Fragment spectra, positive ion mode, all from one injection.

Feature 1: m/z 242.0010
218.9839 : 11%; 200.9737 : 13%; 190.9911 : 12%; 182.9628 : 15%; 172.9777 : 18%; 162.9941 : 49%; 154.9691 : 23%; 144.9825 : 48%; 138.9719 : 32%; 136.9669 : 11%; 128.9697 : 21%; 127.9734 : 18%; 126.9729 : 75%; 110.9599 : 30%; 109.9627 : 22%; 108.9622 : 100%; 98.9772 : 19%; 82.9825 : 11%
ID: Likely inorganic or metal-containing ion. Estimated probability 0.80. It comes off at 0.2 min.

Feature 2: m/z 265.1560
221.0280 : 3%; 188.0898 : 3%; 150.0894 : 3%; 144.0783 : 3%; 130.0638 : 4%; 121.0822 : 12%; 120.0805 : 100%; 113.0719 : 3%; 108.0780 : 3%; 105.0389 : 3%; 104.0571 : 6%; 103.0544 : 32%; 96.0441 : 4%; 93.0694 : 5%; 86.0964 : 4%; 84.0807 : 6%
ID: Likely Phenylalanylvaline, CC(C)C(NC(=O)C(N)Cc1ccccc1)C(=O)O or a close isomer (C14H20N2O3, [M+H]+). Estimated probability 0.75. It comes off at 2.8 min.
Peaks: 84.0807 C5H10N+; 93.0694 C7H9+; 96.0441 C5H6NO+; 103.0544 C8H7+; 120.0805 C8H10N+
Candidates for C14H20N2O3 [M+H]+, with the chance of each: Phenylalanylvaline, CC(C)C(NC(=O)C(N)Cc1ccccc1)C(=O)O (75%); something else (25%)

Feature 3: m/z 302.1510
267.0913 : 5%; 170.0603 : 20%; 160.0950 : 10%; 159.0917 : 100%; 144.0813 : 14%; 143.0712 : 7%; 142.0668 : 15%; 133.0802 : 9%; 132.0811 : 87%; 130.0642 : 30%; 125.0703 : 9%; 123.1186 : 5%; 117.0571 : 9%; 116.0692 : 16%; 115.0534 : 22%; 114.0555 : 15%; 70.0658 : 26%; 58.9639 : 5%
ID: Likely trp-pro, NC(Cc1c[nH]c2ccccc12)C(=O)N1CCCC1C(=O)O or a close isomer (C16H19N3O3, [M+H]+). Estimated probability 0.83. It comes off at 3.3 min.
Peaks: 70.0658 C4H8N+; 114.0555 C5H8NO2+; 115.0534 C9H7+; 125.0703 C6H9N2O+; 130.0642 C9H8N+; 132.0811 C9H10N+; 144.0813 C10H10N+; 159.0917 C10H11N2+; 170.0603 C11H8NO+
Candidates for C16H19N3O3 [M+H]+, with the chance of each: trp-pro, NC(Cc1c[nH]c2ccccc12)C(=O)N1CCCC1C(=O)O (83%); something else (17%)

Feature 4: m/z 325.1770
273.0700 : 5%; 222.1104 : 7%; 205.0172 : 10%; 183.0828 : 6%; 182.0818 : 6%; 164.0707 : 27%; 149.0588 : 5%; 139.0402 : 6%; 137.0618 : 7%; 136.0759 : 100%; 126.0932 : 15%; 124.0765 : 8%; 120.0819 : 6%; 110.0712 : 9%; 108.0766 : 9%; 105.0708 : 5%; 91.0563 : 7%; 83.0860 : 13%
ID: Tentative composition C16H25N2O5+. This spectrum alone may not be enough to confirm it. Estimated probability 0.53. It comes off at 3.6 min.
Peaks: 83.0860 C6H11+; 105.0708 C8H9+; 124.0765 C7H10NO+; 136.0759 C8H10NO+; 164.0707 C9H10NO2+; 182.0818 C9H12NO3+

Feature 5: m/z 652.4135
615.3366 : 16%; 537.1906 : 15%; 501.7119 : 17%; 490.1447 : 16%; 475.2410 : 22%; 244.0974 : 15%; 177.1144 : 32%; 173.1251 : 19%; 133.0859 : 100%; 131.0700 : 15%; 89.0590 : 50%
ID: Tentative composition C28H62NO15+. Likely class: Organooxygen compounds. This scan alone may not settle the call. Estimated probability 0.89. It comes off at 3.7 min.
Peaks: 89.0590 C4H9O2+; 131.0700 C6H11O3+; 133.0859 C6H13O3+; 177.1144 C11H15NO+•; 244.0974 C14H14NO3+

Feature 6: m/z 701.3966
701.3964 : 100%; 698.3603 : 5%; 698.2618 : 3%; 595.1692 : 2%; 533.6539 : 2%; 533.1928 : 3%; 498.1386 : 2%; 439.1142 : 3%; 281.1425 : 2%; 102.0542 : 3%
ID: Ion formula C30H62NaO16+; adduct and structure open. This ion alone may not settle the call. It comes off at 3.7 min.

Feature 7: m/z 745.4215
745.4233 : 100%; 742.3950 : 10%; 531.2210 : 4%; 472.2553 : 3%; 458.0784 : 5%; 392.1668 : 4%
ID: Tentative composition C32H66NaO17+. This ion alone may not settle the call. It comes off at 3.8 min.

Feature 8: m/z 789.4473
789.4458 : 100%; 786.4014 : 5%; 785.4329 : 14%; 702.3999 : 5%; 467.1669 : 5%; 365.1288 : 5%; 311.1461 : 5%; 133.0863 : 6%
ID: Tentative composition C34H70NaO18+. This scan alone may not settle the call. It comes off at 3.8 min.

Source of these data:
Organism or sample type: Homo sapiens
Instrument: maXis
Preparation in this study: Stool extracted overnight at 4 C in 70% methanol with sulfamethoxazole standard, diluted 1:4; Kinetex C18 UPLC, Bruker maxis qTOF, positive mode, data-dependent MS2.
Study design: Stool and serum metabolomes of patients with inflammatory bowel disease (Crohn's disease, ulcerative colitis) and healthy controls were profiled by untargeted LC-MS/MS. The design compares disease groups and sample types to find molecular signatures of Crohn's disease location and severity.
Sample: clinical group: ulcerative colitis; material: feces
Data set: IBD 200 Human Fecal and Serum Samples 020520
Tags: human, fecal, IBD
